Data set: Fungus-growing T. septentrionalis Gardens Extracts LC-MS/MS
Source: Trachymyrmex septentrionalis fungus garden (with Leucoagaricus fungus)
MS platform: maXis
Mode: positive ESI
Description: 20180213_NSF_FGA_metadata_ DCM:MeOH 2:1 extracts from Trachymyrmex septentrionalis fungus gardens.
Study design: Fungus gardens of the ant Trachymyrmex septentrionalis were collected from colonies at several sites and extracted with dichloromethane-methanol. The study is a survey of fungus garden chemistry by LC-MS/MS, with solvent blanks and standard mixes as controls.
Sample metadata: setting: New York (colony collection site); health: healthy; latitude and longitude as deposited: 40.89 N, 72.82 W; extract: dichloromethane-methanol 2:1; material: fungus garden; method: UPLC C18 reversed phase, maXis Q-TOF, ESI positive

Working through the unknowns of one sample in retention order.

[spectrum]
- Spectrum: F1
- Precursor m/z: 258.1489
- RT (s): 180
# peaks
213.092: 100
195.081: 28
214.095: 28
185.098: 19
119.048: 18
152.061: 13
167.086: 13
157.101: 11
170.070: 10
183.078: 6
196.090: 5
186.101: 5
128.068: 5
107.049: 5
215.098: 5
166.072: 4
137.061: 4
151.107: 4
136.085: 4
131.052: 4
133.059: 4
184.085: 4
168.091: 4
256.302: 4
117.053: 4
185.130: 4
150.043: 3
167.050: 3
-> Ion formula probably C16H20NO2+. Estimated probability 0.86.
Peak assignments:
  107.049 C7H7O+
  119.048 C8H7O+
  157.101 C12H13+
  167.086 C13H11+ loss of C3H9NO2
  195.081 C14H11O+ loss of C2H9NO
  213.092 C14H13O2+ loss of C2H7N

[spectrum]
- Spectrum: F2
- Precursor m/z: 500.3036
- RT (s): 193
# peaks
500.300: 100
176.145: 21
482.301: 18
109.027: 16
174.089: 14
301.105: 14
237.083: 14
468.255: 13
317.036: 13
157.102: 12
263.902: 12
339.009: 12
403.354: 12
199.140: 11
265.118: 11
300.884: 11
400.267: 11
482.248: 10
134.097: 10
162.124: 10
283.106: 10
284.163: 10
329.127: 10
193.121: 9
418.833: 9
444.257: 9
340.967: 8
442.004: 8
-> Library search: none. Formula: undetermined. Low-mass fragments fit 157.102 C12H13+, 134.097 C9H12N+.

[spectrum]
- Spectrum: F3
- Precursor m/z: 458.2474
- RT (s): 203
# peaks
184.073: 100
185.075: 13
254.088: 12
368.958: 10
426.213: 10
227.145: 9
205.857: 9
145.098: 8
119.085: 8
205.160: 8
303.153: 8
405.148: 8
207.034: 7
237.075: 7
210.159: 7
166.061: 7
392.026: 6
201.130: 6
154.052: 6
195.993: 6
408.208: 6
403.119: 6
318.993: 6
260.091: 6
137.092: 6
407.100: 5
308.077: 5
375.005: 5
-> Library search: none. Ranked ion formulas (unconfirmed): C25H36N3O3S+ (score 0.12, explains 82%). Low-mass fragments fit 119.085 C9H11+.

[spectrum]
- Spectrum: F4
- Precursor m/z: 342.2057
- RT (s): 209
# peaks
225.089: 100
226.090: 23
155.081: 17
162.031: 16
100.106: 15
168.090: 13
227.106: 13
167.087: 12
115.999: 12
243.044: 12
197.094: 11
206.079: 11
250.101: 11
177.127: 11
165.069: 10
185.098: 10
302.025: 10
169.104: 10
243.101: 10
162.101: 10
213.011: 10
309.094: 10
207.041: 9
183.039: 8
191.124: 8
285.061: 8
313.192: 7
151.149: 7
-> Ion formula probably C21H28NO3+.

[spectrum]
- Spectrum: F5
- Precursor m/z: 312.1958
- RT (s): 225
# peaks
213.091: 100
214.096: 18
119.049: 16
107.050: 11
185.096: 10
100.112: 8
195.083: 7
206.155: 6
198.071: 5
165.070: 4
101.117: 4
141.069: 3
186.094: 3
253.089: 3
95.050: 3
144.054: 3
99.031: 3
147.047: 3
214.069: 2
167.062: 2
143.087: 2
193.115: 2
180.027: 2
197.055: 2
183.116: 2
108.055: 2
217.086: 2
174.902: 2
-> Ion formula probably C20H26NO2+. Estimated probability 0.88.
Peak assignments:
  100.112 C6H14N+
  107.050 C7H7O+
  119.049 C8H7O+
  165.070 C13H9+
  185.096 C13H13O+
  206.155 C13H20NO+
  213.091 C14H13O2+ loss of C6H13N

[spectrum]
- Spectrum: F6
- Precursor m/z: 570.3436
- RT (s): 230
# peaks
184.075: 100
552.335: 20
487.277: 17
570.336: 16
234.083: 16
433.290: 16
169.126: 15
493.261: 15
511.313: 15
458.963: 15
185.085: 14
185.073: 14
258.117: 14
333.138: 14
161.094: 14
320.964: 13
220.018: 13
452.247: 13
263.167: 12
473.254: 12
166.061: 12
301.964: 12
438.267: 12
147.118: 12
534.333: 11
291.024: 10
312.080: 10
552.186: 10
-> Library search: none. Formula: undetermined. Losses from the precursor: H2O to 552.335. Low-mass fragments fit 147.118 C11H15+.

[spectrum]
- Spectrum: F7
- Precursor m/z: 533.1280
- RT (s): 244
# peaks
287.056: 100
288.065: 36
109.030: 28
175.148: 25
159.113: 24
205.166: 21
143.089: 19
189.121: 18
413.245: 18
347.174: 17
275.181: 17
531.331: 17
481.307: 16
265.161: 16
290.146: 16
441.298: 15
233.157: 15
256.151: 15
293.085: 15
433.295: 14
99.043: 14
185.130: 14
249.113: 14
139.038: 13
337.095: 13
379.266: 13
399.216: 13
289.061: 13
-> Ion formula probably C25H25O13+. Some main peaks are unassigned, so the spectrum may be mixed.

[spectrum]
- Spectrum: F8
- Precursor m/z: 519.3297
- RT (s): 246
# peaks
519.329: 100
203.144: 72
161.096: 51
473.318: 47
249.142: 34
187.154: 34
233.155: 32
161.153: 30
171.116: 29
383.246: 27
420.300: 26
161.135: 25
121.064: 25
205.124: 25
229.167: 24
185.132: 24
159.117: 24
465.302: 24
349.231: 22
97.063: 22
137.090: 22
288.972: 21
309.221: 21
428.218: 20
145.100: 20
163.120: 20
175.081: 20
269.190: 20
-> Ion formula probably C30H47O7+. A better scan would help confirm this.

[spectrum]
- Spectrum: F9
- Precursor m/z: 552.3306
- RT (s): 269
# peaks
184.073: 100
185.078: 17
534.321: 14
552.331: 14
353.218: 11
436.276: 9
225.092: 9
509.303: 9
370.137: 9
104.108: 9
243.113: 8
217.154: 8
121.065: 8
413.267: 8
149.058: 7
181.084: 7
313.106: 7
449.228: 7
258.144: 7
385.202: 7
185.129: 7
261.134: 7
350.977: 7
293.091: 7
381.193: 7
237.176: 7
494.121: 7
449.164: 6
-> Ion formula probably C26H51NO9P+. Estimated probability 0.54.
Peak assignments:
  104.108 C5H14NO+
  121.065 C8H9O+
  184.073 C5H15NO4P+
  225.092 C15H13O2+
  261.134 C12H21O6+
  313.106 C11H22O8P+
  413.267 C19H42O7P+
  449.228 C21H38O8P+
  534.321 C26H49NO8P+ loss of H2O
  552.331 C26H51NO9P+ precursor

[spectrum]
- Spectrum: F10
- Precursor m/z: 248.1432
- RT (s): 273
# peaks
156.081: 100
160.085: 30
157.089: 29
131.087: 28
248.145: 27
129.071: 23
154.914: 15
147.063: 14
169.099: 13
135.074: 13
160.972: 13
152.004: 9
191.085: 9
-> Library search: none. Ranked ion formulas (unconfirmed): C18H18N+ (score 0.71, explains 33%). Top candidate: [M+H]+ of C18H17N. If C18H18N+: main product ions: 191.085 C15H11+, 156.081 C11H10N+.

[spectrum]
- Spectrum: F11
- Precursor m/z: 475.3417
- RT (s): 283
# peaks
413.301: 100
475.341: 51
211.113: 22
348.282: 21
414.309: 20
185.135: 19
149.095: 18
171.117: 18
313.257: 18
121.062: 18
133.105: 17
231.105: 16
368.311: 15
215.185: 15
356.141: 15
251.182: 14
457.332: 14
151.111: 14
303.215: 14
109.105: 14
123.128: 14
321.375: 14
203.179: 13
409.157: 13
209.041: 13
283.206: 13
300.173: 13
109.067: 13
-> Ion formula probably C29H47O5+.

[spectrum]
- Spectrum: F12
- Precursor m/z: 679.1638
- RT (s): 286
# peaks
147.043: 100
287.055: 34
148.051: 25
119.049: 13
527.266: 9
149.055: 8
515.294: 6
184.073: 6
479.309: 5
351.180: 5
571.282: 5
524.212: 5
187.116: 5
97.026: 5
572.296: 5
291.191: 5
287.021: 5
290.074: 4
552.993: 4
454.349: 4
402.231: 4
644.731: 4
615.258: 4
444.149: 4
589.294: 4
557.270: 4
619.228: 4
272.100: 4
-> Ion C34H31O15+, likely [M+H]+ of C34H30O15; structure open. Estimated probability 0.78.
Peak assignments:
  119.049 C8H7O+
  147.043 C9H7O2+
  287.055 C15H11O6+

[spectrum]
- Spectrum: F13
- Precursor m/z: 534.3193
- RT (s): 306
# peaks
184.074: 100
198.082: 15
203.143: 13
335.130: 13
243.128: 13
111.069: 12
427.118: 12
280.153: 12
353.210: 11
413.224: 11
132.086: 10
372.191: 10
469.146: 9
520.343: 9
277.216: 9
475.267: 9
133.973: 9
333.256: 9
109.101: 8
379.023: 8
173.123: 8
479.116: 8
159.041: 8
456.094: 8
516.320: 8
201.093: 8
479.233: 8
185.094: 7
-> Ion formula probably C26H49NO8P+. Estimated probability 0.59.
Peak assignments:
  109.101 C8H13+
  159.041 C3H12O5P+
  184.074 C5H15NO4P+
  185.094 C6H18O4P+
  201.093 C13H13O2+
  203.143 C14H19O+
  277.216 C18H29O2+
  280.153 C15H22NO4+

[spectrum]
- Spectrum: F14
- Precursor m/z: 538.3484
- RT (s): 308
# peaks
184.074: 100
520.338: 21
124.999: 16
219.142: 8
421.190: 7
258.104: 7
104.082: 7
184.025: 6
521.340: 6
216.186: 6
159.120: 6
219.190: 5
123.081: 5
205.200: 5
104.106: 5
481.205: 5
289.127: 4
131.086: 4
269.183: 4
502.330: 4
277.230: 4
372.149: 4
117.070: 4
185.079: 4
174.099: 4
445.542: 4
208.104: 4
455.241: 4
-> A weak lead: LPC 18:1;O, C26H52NO8P, [M+H]+. Estimated probability 0.54.
Peak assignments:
  117.070 C9H9+
  123.081 C8H11O+
  124.999 C2H6O4P+
  131.086 C10H11+
  184.025 C7H6NO5+
  184.074 C5H15NO4P+
  502.330 C26H49NO6P+ loss of 2 H2O
  520.338 C26H51NO7P+ loss of H2O

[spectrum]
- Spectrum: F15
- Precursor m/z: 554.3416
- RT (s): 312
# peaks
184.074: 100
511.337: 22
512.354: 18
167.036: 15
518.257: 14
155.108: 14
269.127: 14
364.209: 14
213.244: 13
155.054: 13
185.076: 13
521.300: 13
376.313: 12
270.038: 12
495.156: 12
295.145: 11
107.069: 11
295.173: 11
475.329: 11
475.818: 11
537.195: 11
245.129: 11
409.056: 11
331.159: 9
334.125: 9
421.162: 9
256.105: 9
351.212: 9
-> Ion formula probably C26H53NO9P+. A better scan would help confirm this. Estimated probability 0.64.
Peak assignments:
  107.069 C4H11O3+
  184.074 C5H15NO4P+
  245.129 C12H22O3P+
  269.127 C13H19NO5+•
  270.038 C7H13NO8P+
  295.145 C16H24O3P+
  334.125 C10H25NO9P+
  511.337 C25H52O8P+ loss of HNCO

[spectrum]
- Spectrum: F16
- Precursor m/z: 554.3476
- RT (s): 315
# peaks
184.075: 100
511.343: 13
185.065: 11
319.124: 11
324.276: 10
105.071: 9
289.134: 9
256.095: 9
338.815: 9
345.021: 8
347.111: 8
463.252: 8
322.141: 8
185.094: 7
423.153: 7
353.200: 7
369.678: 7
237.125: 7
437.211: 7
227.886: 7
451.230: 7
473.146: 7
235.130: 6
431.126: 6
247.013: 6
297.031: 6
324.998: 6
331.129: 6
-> Ion formula probably C26H53NO9P+. A better scan would help confirm this. Estimated probability 0.71.
Peak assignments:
  105.071 C8H9+
  184.075 C12H10NO+
  185.094 C6H18O4P+
  237.125 C10H22O4P+
  256.095 C8H19NO6P+
  322.141 C13H25NO6P+
  511.343 C25H52O8P+ loss of HNCO

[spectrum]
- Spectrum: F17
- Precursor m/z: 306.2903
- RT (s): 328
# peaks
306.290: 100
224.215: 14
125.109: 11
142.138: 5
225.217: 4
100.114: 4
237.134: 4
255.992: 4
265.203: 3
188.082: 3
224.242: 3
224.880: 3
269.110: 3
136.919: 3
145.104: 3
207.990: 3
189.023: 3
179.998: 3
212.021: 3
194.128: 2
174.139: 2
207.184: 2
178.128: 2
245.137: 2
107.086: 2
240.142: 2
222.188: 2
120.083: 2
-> Ion C19H36N3+, likely [M+H]+ of C19H35N3; structure open.

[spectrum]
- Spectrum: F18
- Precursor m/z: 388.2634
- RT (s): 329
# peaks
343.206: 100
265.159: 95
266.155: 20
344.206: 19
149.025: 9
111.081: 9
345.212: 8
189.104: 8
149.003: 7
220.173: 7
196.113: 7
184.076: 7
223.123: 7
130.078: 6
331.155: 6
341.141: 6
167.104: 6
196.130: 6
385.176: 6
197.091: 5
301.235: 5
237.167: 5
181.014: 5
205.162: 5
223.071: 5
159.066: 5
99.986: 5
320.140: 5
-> Ion formula probably C27H34NO+. Estimated probability 0.54.
Candidates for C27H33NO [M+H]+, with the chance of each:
  29% 5-(dimethylamino)-4,4-dimethyl-1,1,5-triphenylpentan-1-ol, CN(C)C(c1ccccc1)C(C)(C)CCC(O)(c1ccccc1)c1ccccc1
  71% none of these
Peak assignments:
  111.081 C7H11O+
  184.076 C12H10NO+
  196.113 C14H14N+
  265.159 C19H21O+
  266.155 C18H20NO+
  343.206 C25H27O+ loss of C2H7N

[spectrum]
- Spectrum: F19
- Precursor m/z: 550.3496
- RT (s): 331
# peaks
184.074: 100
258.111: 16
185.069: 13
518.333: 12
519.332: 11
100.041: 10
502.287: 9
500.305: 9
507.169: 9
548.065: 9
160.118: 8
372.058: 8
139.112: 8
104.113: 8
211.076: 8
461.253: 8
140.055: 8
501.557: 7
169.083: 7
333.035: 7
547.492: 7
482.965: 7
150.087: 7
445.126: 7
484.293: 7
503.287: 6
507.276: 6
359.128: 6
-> Ion formula probably C27H53NO8P+. Estimated probability 0.81.
Peak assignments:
  139.112 C9H15O+
  140.055 C3H10NO5+
  184.074 C5H15NO4P+
  185.069 C8H11NO4+•
  211.076 C14H11O2+
